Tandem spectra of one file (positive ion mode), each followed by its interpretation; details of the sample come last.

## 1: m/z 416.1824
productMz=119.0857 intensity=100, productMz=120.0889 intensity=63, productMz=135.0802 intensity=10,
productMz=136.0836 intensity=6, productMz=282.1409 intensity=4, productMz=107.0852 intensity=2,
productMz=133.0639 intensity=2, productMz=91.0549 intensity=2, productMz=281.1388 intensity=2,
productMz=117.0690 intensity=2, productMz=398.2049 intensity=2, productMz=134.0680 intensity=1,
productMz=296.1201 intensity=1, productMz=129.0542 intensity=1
Candidate ion formulas, none certain: C21H26N3O6+ (score 0.23, explains 90%). Small ions: 119.0857 C9H11+. Observed at 43 s.

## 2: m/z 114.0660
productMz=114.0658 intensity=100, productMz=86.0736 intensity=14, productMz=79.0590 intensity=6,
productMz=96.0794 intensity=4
Ion C4H8N3O+, likely [M+H]+ of C4H7N3O; structure open. Observed at 22 s.

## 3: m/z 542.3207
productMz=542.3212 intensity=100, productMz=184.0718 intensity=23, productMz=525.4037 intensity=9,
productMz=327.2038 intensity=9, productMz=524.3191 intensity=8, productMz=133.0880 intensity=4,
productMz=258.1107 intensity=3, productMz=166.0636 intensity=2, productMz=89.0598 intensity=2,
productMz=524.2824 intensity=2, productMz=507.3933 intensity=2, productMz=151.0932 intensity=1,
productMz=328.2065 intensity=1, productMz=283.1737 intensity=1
Best ion formula, uncertain: C26H50NNaO7P+. The call may need more than this one scan. Observed at 41 s.

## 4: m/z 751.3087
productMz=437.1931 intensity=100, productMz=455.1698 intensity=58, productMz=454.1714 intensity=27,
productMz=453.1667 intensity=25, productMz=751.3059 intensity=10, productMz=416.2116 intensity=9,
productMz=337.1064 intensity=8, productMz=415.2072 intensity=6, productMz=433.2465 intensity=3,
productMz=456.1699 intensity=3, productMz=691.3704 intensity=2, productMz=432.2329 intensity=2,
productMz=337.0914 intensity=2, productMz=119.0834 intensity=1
Candidate ion formulas, none certain: C40H51N2O8S2+ (score 0.24, explains 94%). Observed at 41 s.

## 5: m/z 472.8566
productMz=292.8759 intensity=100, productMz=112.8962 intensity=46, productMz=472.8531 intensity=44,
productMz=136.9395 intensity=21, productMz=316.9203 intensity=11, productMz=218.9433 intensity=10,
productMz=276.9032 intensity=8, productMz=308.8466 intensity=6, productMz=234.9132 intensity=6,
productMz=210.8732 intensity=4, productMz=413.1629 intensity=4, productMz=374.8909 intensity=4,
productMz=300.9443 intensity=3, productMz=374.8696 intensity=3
Likely inorganic or metal-containing ion. Observed at 25 s.

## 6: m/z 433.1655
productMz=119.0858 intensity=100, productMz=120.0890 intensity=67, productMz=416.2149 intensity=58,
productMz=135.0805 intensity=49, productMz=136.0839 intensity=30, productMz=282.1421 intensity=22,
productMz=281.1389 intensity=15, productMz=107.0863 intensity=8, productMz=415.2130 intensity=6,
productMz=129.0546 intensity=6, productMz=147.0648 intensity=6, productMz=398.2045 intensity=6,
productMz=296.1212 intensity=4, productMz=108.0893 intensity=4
Small ions: 119.0858 C9H11+, 107.0863 C8H11+. Observed at 40 s.

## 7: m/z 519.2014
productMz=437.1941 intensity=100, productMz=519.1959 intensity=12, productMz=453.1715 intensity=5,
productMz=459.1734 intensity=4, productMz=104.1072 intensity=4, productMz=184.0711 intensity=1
Best ion formula, uncertain: C28H32NaO8+. Observed at 35 s.

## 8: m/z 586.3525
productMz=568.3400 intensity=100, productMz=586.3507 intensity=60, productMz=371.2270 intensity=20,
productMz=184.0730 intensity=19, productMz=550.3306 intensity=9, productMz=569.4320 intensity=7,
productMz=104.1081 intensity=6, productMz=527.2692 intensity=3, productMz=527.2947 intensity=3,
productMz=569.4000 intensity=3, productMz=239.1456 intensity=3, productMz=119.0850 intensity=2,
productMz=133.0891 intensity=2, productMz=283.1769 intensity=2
Candidate ion formulas, none certain: C37H48NO5+ (score 0.78, explains 78%). Under C37H48NO5+: main product ions: 568.3400 C37H46NO4+, 550.3306 C37H44NO3+, 104.1081 C5H14NO+. Observed at 46 s.

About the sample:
Sample origin: Rattus norvegicus
Feeding state: Fast
Method: reversed phase LC-QTOF
Time: 52 weeks of diet
Treatment: caloric restriction 40%
Material: plasma
Genotype: high capacity runner
Dataset: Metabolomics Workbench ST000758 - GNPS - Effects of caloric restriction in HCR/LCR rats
